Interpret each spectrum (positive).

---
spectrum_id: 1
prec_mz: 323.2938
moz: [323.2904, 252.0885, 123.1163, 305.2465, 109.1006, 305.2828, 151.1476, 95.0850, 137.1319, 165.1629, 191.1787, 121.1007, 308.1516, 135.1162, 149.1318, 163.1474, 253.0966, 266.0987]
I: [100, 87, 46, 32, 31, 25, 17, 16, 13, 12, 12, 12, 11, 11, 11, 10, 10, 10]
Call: Precursor loses H2O to 305.2828. The ion is C21H39O2+. RT 1002 s.

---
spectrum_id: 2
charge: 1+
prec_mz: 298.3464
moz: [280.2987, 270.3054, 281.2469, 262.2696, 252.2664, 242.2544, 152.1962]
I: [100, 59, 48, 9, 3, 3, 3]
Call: The ion is C20H44N+. This scan alone may not settle the call. RT 1001 s.

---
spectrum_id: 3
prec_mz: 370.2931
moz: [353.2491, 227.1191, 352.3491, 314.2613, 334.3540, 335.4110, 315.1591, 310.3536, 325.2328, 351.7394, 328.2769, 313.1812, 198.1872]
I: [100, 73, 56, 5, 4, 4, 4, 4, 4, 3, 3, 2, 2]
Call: The ion is C21H40NO4+. This scan alone may not settle the call. Much of the strong signal is not assigned to this ion. RT 1018 s.

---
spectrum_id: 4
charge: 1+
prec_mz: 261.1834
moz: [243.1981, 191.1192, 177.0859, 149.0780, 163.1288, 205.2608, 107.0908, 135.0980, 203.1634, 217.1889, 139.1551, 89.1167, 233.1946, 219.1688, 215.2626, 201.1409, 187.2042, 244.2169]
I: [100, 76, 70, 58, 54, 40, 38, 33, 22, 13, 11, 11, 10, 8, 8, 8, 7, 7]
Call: Ion formula probably C17H25O2+. This scan alone may not settle the call. Much of the strong signal is not assigned to this ion. RT 968 s.

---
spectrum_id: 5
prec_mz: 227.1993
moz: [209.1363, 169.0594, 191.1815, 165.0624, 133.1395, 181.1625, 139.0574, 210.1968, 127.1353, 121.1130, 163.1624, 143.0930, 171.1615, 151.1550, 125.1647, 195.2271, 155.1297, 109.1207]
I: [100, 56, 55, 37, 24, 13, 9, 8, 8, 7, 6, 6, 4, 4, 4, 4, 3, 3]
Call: Ion formula probably C14H27O2+. This scan alone may not settle the call. Much of the strong signal is not assigned to this ion. RT 994 s.

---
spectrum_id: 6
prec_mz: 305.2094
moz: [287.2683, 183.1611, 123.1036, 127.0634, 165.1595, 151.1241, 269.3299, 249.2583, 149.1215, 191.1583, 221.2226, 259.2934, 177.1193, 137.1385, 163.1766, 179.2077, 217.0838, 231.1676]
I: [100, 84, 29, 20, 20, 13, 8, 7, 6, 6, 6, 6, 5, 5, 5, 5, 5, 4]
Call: The ion is C19H29O3+. This scan alone may not settle the call. Much of the strong signal is not assigned to this ion. RT 982 s.

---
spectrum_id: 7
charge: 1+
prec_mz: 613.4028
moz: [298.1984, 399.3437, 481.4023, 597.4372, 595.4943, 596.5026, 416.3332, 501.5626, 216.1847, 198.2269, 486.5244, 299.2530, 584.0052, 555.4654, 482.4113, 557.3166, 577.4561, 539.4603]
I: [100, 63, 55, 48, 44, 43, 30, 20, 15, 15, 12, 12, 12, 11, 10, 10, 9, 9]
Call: Ion formula probably C32H57N2O9+. This scan alone may not settle the call. RT 973 s.

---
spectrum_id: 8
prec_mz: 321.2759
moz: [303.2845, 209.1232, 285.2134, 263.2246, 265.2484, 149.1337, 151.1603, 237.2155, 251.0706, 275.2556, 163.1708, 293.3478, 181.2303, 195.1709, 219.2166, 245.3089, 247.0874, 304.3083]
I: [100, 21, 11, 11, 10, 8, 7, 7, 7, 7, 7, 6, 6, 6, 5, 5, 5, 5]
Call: Ion formula probably C21H37O2+. This scan alone may not settle the call. Much of the strong signal is not assigned to this ion. RT 1013 s.

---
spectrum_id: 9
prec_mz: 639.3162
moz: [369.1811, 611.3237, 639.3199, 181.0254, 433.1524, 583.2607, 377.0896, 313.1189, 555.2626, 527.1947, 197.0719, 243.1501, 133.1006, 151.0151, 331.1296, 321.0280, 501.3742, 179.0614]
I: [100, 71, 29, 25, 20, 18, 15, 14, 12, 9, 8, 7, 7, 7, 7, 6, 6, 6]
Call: Precursor loses CO to 611.3237. Small ions: 133.1006 C10H13+. Formula candidates: C33H53O8P2+ (score 0.09, explains 91%). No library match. RT 1029 s.

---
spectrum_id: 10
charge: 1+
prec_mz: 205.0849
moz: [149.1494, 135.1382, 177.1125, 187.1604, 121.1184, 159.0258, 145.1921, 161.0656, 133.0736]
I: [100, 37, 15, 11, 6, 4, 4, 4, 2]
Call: Ion formula probably C12H13O3+. This scan alone may not settle the call. Much of the strong signal is not assigned to this ion. RT 984 s.

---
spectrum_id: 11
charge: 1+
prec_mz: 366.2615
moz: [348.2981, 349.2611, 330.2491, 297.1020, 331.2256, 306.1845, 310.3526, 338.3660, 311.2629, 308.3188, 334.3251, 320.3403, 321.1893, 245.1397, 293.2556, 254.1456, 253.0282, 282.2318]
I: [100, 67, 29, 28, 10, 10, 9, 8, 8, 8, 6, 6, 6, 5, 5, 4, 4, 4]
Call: Precursor loses H2O + NH3 to 331.2256. Ion formula probably C21H36NO4+. Much of the strong signal is not assigned to this ion. RT 988 s.

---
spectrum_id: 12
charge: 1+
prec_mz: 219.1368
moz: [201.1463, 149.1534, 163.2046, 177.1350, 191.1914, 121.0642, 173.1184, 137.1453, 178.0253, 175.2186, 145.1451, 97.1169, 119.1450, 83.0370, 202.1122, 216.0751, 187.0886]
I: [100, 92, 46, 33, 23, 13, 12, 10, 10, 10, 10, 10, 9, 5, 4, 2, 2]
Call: The ion is C14H19O2+. This scan alone may not settle the call. Much of the strong signal is not assigned to this ion. RT 1035 s.

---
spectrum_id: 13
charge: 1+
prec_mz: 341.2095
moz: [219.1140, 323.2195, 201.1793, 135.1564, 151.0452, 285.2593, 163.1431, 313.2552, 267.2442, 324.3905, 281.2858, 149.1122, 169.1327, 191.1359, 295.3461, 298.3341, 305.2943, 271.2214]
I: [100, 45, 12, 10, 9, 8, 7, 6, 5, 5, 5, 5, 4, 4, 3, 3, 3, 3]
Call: The ion is C22H29O3+. This scan alone may not settle the call. Much of the strong signal is not assigned to this ion. RT 1037 s.

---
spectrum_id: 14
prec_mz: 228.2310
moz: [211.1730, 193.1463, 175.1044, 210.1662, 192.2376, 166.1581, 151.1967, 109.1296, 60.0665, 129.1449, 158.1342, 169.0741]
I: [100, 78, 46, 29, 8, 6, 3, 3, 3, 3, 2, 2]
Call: The ion is C14H30NO+. This scan alone may not settle the call. Much of the strong signal is not assigned to this ion. RT 970 s.

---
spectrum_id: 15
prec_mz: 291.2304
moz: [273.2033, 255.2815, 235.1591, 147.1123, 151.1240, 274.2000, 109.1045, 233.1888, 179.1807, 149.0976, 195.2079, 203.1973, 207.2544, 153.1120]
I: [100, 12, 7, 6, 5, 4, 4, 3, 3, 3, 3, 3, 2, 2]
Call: The ion is C19H31O2+. This scan alone may not settle the call. Much of the strong signal is not assigned to this ion. RT 971 s.

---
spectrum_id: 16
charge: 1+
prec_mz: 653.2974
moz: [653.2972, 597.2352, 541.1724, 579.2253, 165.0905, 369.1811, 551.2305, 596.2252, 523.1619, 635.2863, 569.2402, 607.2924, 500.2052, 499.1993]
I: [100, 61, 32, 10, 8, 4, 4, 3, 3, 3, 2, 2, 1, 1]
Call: Precursor loses C4H8 to 597.2352. Formula candidates: C34H45N4O7S+ (score 0.20, explains 100%). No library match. RT 963 s.

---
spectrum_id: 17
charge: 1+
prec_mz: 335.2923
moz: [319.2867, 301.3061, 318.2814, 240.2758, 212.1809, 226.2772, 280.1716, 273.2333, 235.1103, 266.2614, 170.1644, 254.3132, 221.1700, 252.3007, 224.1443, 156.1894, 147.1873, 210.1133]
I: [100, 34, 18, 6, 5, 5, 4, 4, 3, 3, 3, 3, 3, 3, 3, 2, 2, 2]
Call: The ion is C22H39O2+. This scan alone may not settle the call. Much of the strong signal is not assigned to this ion. RT 996 s.

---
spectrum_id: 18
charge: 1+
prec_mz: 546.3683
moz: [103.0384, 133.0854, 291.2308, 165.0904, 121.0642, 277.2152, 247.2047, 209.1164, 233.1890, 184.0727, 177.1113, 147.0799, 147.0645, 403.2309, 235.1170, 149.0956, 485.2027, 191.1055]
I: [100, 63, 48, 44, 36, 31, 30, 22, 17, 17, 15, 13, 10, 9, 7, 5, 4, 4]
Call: Small ions: 149.0956 C10H13O+, 133.0854 C6H13O3+, 121.0642 C8H9O+, 103.0384 C4H7O3+. Formula candidates: C32H53NO4P+ (score 0.62, explains 89%). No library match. RT 977 s.

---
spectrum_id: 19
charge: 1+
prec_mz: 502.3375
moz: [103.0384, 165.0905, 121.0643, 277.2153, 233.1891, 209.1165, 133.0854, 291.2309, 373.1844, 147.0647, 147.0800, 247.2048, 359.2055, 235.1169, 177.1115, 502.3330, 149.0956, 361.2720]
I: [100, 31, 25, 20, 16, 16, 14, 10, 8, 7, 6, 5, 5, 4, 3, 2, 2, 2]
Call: Fragment formulas: 277.2153 C18H29O2+, 233.1891 C16H25O+, 209.1165 C12H17O3+, 165.0905 C10H13O2+, 121.0643 C8H9O+, 103.0384 C4H7O3+. Tentatively CC(C)(C)CC(C)(C)c1ccc(OCCOCCOCCOCCOCCOCC(=O)O)cc1 (C26H44O8, [M+NH4]+). Likely class: Benzene and substituted derivatives. RT 999 s.
Structure candidates for C26H44O8 [M+NH4]+, most likely first: CC(C)(C)CC(C)(C)c1ccc(OCCOCCOCCOCCOCCOCC(=O)O)cc1 0.68; CCCCCC(C)(C)c1ccc(OCCOCCOCCOCCOCCOCC(=O)O)cc1 0.05; CCCCCCCCc1ccc(OCCOCCOCCOCCOCCOCC(=O)O)cc1 0.04; not listed 0.23

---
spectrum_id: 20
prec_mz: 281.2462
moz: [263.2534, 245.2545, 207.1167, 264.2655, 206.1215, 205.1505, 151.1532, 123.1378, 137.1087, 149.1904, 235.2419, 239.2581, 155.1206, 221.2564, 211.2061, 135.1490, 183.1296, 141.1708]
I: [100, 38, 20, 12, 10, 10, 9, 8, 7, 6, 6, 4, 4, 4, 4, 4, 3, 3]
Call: Ion formula probably C18H33O2+. Much of the strong signal is not assigned to this ion. RT 998 s.

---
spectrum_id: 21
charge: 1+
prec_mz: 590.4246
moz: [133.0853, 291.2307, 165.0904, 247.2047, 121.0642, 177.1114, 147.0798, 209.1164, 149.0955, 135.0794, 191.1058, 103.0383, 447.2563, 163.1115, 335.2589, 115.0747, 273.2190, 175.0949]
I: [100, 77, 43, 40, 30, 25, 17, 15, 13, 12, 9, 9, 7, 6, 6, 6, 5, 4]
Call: [M+NH4]+ of C31H56O9; a weak lead is CCCCCCCCCc1ccc(OCCOCCOCCOCCOCCOCCOCCOCCO)cc1 or something close to it. RT 1005 s.
Structure candidates for C31H56O9 [M+NH4]+, most likely first: CCCCCCCCCc1ccc(OCCOCCOCCOCCOCCOCCOCCOCCO)cc1 0.24; CCCCCCC(C)(C)c1ccc(OCCOCCOCCOCCOCCOCCOCCOCCO)cc1 0.06; CCC(C)CCC(CC)c1ccc(OCCOCCOCCOCCOCCOCCOCCOCCO)cc1 0.04; CCCCC(CCCC)c1ccc(OCCOCCOCCOCCOCCOCCOCCOCCO)cc1 0.04; CCCCCC(C)(CC)c1ccc(OCCOCCOCCOCCOCCOCCOCCOCCO)cc1 0.03; not listed 0.59

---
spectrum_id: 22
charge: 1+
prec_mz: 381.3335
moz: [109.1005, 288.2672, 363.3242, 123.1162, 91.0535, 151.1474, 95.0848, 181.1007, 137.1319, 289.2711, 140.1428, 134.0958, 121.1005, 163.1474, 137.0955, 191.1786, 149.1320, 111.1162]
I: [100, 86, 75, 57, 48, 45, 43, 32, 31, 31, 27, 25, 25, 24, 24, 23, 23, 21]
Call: Precursor loses H2O to 363.3242. Ion C24H45O3+, likely [M+H]+ of C24H44O3; structure open. This scan alone may not settle the call. RT 980 s.

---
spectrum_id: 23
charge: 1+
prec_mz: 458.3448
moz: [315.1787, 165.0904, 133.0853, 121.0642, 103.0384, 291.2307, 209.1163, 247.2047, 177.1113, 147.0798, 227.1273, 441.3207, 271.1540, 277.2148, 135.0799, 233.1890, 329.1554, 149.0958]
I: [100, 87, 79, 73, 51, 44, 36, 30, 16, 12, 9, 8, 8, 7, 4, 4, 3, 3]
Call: Peaks explained: 315.1787 C16H27O6+, 165.0904 C10H13O2+, 121.0642 C8H9O+. [M+NH4]+ of C25H44O6; a weak lead is CCCCCCC(C)(C)c1ccc(OCCOCCOCCOCCOCCO)cc1 or something close to it. RT 984 s.
Structure candidates for C25H44O6 [M+NH4]+, most likely first: CCCCCCC(C)(C)c1ccc(OCCOCCOCCOCCOCCO)cc1 0.39; CCCCCCCCCc1ccc(OCCOCCOCCOCCOCCO)cc1 0.16; not listed 0.45

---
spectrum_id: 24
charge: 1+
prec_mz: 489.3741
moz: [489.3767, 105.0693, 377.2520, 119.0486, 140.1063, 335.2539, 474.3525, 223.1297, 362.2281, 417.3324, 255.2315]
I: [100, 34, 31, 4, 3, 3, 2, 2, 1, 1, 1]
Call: Small ions: 140.1063 C8H14NO+, 105.0693 C8H9+. No formula scored well. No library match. RT 1007 s.

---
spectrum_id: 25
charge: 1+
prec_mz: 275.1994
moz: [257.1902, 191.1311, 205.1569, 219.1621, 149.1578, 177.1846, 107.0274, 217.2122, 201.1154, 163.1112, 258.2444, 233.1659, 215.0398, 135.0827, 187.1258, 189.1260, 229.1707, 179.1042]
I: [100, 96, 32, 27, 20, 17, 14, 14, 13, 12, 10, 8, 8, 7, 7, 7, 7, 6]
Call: Precursor loses H2O to 257.1902. Peaks explained: 205.1569 C14H21O+, 189.1260 C13H17O+, 163.1112 C11H15O+. Ion C18H27O2+, likely [M+H]+ of C18H26O2; structure open. RT 972 s.

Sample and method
Source: Homo sapiens
Instrument: LTQ Orbitrap Velos
Extract: MPLEx chloroform phase (lipids)
Time: 36 h
Material: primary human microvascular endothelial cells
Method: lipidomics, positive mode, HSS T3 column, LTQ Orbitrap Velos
Treatment: icMERS-CoV infection
Study: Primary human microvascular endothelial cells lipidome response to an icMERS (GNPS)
